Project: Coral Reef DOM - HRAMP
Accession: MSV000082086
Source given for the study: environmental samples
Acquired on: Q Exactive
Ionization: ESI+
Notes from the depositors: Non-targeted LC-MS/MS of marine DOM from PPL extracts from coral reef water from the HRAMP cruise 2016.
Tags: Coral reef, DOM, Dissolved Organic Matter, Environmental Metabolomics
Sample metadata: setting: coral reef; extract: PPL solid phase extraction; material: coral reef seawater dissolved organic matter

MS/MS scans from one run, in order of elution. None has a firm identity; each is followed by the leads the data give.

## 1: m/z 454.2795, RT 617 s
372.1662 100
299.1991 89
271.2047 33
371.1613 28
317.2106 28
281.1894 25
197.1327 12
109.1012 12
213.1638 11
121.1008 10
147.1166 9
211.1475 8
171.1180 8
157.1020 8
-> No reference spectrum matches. No confident formula. By mass alone: 147.1166 C11H15+, 121.1008 C9H13+, 109.1012 C8H13+.

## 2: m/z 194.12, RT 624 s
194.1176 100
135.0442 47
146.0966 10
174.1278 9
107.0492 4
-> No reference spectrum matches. No confident formula.

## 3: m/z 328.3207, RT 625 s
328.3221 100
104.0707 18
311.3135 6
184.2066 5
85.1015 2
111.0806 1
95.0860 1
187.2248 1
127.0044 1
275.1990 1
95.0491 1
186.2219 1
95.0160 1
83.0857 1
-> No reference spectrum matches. No confident formula. By mass alone: 111.0806 C7H11O+, 104.0707 C4H10NO2+, 95.0860 C7H11+, 95.0491 C6H7O+, 85.1015 C6H13+.

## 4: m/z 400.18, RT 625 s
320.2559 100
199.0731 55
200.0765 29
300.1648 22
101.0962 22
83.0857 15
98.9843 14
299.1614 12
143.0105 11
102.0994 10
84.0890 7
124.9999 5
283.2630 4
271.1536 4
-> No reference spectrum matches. No confident formula. By mass alone: 101.0962 C6H13O+, 83.0857 C6H11+.

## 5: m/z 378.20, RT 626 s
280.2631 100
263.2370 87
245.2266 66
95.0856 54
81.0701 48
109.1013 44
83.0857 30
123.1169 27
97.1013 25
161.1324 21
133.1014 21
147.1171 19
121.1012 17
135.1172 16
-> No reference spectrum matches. No confident formula. By mass alone: 161.1324 C12H17+, 147.1171 C11H15+, 135.1172 C10H15+, 133.1014 C10H13+, 123.1169 C9H15+, 121.1012 C9H13+, 109.1013 C8H13+, 97.1013 C7H13+, 95.0856 C7H11+, 83.0857 C6H11+, 81.0701 C6H9+.

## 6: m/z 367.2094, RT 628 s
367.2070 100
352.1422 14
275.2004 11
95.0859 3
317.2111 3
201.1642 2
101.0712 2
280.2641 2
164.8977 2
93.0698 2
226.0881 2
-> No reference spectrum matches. No confident formula. By mass alone: 101.0712 C4H9N2O+, 95.0859 C7H11+, 93.0698 C7H9+.

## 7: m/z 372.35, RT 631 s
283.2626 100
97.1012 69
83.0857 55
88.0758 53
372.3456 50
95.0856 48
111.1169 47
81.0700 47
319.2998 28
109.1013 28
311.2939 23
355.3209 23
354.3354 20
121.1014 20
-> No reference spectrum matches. No confident formula. By mass alone: 121.1014 C9H13+, 111.1169 C8H15+, 109.1013 C8H13+, 97.1012 C7H13+, 95.0856 C7H11+, 88.0758 C4H10NO+, 83.0857 C6H11+, 81.0700 C6H9+.

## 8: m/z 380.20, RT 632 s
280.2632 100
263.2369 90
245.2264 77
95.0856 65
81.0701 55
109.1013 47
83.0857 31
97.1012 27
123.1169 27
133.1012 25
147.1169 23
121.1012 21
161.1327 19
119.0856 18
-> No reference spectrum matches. No confident formula. By mass alone: 161.1327 C12H17+, 147.1169 C11H15+, 133.1012 C10H13+, 123.1169 C9H15+, 121.1012 C9H13+, 119.0856 C9H11+, 109.1013 C8H13+, 97.1012 C7H13+, 95.0856 C7H11+, 83.0857 C6H11+, 81.0701 C6H9+.

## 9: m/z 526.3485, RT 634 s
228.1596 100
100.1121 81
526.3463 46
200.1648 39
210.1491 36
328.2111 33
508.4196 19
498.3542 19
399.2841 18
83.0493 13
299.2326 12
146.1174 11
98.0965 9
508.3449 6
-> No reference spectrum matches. No confident formula. By mass alone: 146.1174 C7H16NO2+, 100.1121 C6H14N+, 98.0965 C6H12N+, 83.0493 C5H7O+.

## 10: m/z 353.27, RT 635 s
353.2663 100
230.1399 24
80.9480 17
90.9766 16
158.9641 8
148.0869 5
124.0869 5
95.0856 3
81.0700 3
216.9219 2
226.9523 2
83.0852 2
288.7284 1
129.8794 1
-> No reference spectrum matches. No confident formula. By mass alone: 148.0869 C8H10N3+, 124.0869 C6H10N3+, 95.0856 C7H11+, 83.0852 C6H11+, 81.0700 C6H9+.

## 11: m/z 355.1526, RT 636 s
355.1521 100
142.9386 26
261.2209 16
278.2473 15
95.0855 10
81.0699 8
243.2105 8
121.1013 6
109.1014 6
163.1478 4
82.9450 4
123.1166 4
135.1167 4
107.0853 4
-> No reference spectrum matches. No confident formula. By mass alone: 163.1478 C12H19+, 135.1167 C10H15+, 123.1166 C9H15+, 121.1013 C9H13+, 109.1014 C8H13+, 107.0853 C8H11+, 95.0855 C7H11+, 81.0699 C6H9+.

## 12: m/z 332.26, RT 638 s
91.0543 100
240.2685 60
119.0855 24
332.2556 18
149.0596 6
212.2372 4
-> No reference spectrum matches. No confident formula. By mass alone: 119.0855 C9H11+, 91.0543 C7H7+. Possible markers: 91.0543 (benzyl or tropylium).

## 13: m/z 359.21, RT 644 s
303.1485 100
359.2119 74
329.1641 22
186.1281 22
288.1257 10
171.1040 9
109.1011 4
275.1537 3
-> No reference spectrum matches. No confident formula.

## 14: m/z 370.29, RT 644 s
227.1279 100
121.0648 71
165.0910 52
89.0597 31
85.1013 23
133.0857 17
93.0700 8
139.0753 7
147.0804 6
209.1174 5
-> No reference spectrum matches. No confident formula. By mass alone: 133.0857 C6H13O3+, 121.0648 C8H9O+, 93.0700 C7H9+, 89.0597 C4H9O2+, 85.1013 C6H13+. Possible markers: 133.0857 (polyethylene glycol unit), 89.0597 (polyethylene glycol unit).

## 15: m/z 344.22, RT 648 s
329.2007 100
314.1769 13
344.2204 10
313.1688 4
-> Best ion formula, uncertain: C24H27N2+. What was isolated is the M+1 isotope of that ion. Estimated probability 0.76.

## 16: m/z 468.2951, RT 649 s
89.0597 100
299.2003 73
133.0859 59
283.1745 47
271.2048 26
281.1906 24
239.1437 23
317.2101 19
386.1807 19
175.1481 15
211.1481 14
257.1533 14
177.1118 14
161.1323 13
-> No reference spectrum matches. No confident formula. By mass alone: 161.1323 C12H17+, 133.0859 C6H13O3+, 89.0597 C4H9O2+. Possible markers: 133.0859 (polyethylene glycol unit), 89.0597 (polyethylene glycol unit).

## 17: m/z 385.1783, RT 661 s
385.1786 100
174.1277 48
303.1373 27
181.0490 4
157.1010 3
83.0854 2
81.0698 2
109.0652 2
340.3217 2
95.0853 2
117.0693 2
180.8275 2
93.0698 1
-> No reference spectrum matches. No confident formula. By mass alone: 174.1277 C12H16N+, 157.1010 C12H13+.

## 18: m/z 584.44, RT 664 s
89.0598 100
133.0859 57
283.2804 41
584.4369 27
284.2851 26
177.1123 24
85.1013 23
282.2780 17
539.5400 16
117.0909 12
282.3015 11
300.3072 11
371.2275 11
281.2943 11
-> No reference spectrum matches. No confident formula. By mass alone: 133.0859 C6H13O3+, 117.0909 C6H13O2+, 89.0598 C4H9O2+, 85.1013 C6H13+. Possible markers: 133.0859 (polyethylene glycol unit), 89.0598 (polyethylene glycol unit).

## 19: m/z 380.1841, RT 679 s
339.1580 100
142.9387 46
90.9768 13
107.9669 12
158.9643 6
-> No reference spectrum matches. No confident formula.

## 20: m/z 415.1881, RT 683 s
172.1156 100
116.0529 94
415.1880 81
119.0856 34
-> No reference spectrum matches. No confident formula. By mass alone: 119.0856 C9H11+.

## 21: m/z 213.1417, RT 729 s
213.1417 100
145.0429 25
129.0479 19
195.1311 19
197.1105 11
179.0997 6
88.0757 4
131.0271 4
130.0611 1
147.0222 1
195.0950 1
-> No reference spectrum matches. No confident formula.

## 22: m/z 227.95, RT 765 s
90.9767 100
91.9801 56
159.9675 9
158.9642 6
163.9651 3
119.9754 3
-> Reads as inorganic or metal-containing ion. Estimated probability 0.65.

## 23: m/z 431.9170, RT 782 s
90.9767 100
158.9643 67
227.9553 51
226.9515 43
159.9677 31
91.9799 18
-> Reads as inorganic or metal-containing ion. Estimated probability 0.80.

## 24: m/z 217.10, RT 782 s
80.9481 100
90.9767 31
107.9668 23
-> Reads as inorganic or metal-containing ion. A better scan would help confirm this. Estimated probability 0.78.

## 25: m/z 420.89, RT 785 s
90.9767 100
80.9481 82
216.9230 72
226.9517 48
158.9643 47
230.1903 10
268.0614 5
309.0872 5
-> Reads as inorganic or metal-containing ion. Estimated probability 0.80.

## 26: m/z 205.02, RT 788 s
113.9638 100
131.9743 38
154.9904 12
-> Reads as inorganic or metal-containing ion. Estimated probability 0.80.

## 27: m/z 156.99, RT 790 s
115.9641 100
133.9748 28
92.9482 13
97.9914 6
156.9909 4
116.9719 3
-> Reads as inorganic or metal-containing ion. Estimated probability 0.80.

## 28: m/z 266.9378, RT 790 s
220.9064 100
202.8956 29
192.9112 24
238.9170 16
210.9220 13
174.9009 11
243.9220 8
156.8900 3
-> Reads as inorganic or metal-containing ion. Estimated probability 0.80.

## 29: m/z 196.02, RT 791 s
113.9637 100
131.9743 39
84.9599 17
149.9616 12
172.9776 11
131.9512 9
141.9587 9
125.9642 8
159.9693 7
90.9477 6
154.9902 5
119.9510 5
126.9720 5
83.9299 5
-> Reads as inorganic or metal-containing ion. Estimated probability 0.80.
